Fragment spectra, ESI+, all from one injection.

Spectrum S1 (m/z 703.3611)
(70.0655,69) (C4H8N+)
(72.0811,41) (C4H10N+)
(84.0446,20) (C4H6NO+)
(84.0809,41) (C5H10N+)
(86.0967,100) (C5H12N+)
(101.0711,22) (C4H9N2O+)
(110.0712,7) (C5H8N3+)
(129.0658,11) (C5H9N2O2+)
(129.1025,42)
(147.0762,8) (C5H11N2O3+)
(183.1129,19) (C9H15N2O2+)
(201.1236,20) (C9H17N2O3+)
(228.1349,8) (C10H18N3O3+)
(229.1192,25)
(230.0771,11) (C8H12N3O5+)
(243.1347,9)
(244.0920,8)
(443.2272,8)
Annotation: Best ion formula, uncertain: C29H51N8O12+. Another ion of the same compound would help confirm this. (p = 0.56). Observed at 2.3 min.

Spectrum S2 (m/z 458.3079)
(70.0655,100) (C4H8N+)
(72.0811,44) (C4H10N+)
(84.0445,16) (C4H6NO+)
(84.0810,28) (C5H10N+)
(86.0966,86) (C5H12N+)
(102.0549,12) (C4H8NO2+)
(110.0715,20) (C5H8N3+)
(112.0873,11) (C5H10N3+)
(116.0706,8) (C5H10NO2+)
(129.1023,31)
(136.0759,16) (C8H10NO+)
(169.1089,14) (C7H13N4O+)
(197.1034,14) (C8H13N4O2+)
(213.1599,9) (C11H21N2O2+)
(229.1550,12) (C11H21N2O3+)
(231.0981,9) (C9H15N2O5+)
(345.2236,13) (C14H29N6O4+)
(458.3096,56) (C20H40N7O5+ precursor)
Annotation: Best ion formula, uncertain: C20H40N7O5+. (p = 0.72). Observed at 2.3 min.

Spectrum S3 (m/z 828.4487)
(70.0656,90) (C4H8N+)
(86.0967,100) (C5H12N+)
(102.0550,10) (C4H8NO2+)
(155.0810,10) (C7H11N2O2+)
(171.1128,15) (C8H15N2O2+)
(173.0929,10) (C7H13N2O3+)
(181.0978,15) (C9H13N2O2+)
(199.1084,27) (C9H15N2O3+)
(199.1805,48) (C11H23N2O+)
(216.0997,8) (C9H10N7+)
(226.0832,13)
(227.1756,27) (C12H23N2O2+)
(244.0932,29) (C9H14N3O5+)
(252.1337,13) (C12H18N3O3+)
(359.1933,42)
(425.2375,9)
(539.0347,8)
(743.8536,8)
Annotation: Best ion formula, uncertain: C36H62N9O13+. Likely class: Polypeptides. (p = 0.71). Observed at 2.3 min.

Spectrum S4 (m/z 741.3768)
(70.0655,100) (C4H8N+)
(74.0604,7) (C3H8NO+)
(86.0967,23) (C5H12N+)
(110.0713,12) (C5H8N3+)
(116.0709,15) (C5H10NO2+)
(169.0974,16) (C8H13N2O2+)
(183.1496,56) (C10H19N2O+)
(195.0767,15) (C9H11N2O3+)
(203.1028,17) (C8H15N2O4+)
(211.1445,29) (C11H19N2O2+)
(212.1033,11) (C9H14N3O3+)
(213.0873,14) (C9H13N2O4+)
(230.1140,14) (C9H16N3O4+)
(231.0982,31) (C9H15N2O5+)
(302.1346,13) (C12H20N3O6+)
(325.1872,46)
(396.2264,6)
(440.2505,22)
Annotation: Ion C32H53N8O12+, likely [M+H]+ of C32H52N8O12; structure open. (p = 0.71). Observed at 2.3 min.
Structure candidates for C32H52N8O12 [M+H]+, most likely first: CC(C)CC(NC(=O)C1CCCN1C(=O)C(C)NC(=O)C(CCC(=O)O)NC(=O)C(N)C(C)O)C(=O)NC(CC(N)=O)C(=O)N1CCCC1C(=O)O (in silico) (0.12) | other (0.88)

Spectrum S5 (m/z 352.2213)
(70.0655,14) (C4H8N+)
(72.0812,15) (C4H10N+)
(84.0445,6) (C4H6NO+)
(84.0810,13) (C5H10N+)
(86.0966,49) (C5H12N+)
(88.0397,3) (C3H6NO2+)
(102.0549,5) (C4H8NO2+)
(110.0715,11) (C5H8N3+)
(120.0811,7) (C8H10N+)
(129.1025,14)
(136.0759,15) (C8H10NO+)
(140.0684,18) (C5H11NNaO2+)
(150.0527,5) (C6H9NNaO2+)
(154.0844,3) (C6H13NNaO2+)
(193.0976,7) (C10H13N2O2+)
(207.1129,4)
(253.1526,54) (C11H22N2NaO3+)
(352.2215,100) (C16H31N3NaO4+ precursor)
Annotation: Ion C16H31N3NaO4+, likely [M+Na]+ of C16H31N3O4; structure open. (p = 0.86). Observed at 2.3 min.

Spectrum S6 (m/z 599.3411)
(70.0655,100) (C4H8N+)
(72.0812,31) (C4H10N+)
(84.0446,13) (C4H6NO+)
(84.0809,38) (C5H10N+)
(86.0966,46) (C5H12N+)
(101.0712,9) (C4H9N2O+)
(110.0716,24) (C5H8N3+)
(129.1025,24)
(136.0760,8) (C8H10NO+)
(141.1023,8) (C7H13N2O+)
(143.1177,13) (C7H15N2O+)
(157.1334,6) (C8H17N2O+)
(169.0976,8) (C8H13N2O2+)
(183.1496,32) (C10H19N2O+)
(185.1290,16) (C9H17N2O2+)
(187.1076,26) (C8H15N2O3+)
(211.1447,18) (C11H19N2O2+)
(358.1989,19)
Annotation: Best ion formula, uncertain: C27H47N6O9+. (p = 0.67). Observed at 2.4 min.

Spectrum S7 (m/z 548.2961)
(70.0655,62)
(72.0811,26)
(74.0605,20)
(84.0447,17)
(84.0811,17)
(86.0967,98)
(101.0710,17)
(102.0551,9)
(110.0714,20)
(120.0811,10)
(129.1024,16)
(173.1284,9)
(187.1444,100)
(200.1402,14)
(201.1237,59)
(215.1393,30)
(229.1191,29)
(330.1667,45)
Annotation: Fragments with one fitting formula: 173.1284 C8H17N2O2+, 120.0811 C8H10N+, 110.0714 C5H8N3+, 102.0551 C4H8NO2+, 101.0710 C4H9N2O+, 86.0967 C5H12N+, 84.0811 C5H10N+, 84.0447 C4H6NO+, 74.0605 C3H8NO+, 72.0811 C4H10N+, 70.0655 C4H8N+. Possible markers: 110.0714 (histidine immonium), 86.0967 (leucine or isoleucine immonium), 84.0811 (lysine or pipecolate immonium). Candidate ion formulas, none certain: C28H42N3O8+ 0.33. Observed at 2.3 min.

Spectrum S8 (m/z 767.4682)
(70.0655,70) (C4H8N+)
(72.0812,13) (C4H10N+)
(84.0810,100) (C5H10N+)
(86.0967,24) (C5H12N+)
(101.1076,5) (C5H13N2+)
(110.0714,24) (C5H8N3+)
(126.0553,10) (C6H8NO2+)
(129.1025,33)
(141.1022,7) (C7H13N2O+)
(155.1184,23) (C8H15N2O+)
(169.0973,6) (C8H13N2O2+)
(197.1652,15) (C11H21N2O+)
(214.1925,5) (C11H24N3O+)
(224.1761,5) (C12H22N3O+)
(245.1135,71) (C10H17N2O5+)
(342.1666,76)
(343.1689,11)
(426.3138,10)
Annotation: Ion C36H63N8O10+, likely [M+H]+ of C36H62N8O10; structure open. (p = 0.77). Observed at 2.3 min.

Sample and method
Sample origin: Mus musculus
MS platform: Q Exactive
Preparation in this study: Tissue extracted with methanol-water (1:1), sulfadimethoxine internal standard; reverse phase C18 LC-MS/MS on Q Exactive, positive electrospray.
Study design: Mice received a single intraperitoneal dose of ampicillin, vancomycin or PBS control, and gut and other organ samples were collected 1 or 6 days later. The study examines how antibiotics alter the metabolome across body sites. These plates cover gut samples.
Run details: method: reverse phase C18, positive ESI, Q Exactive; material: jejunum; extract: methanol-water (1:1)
Project: ABX 3D Mouse Plates 1-16
Accession: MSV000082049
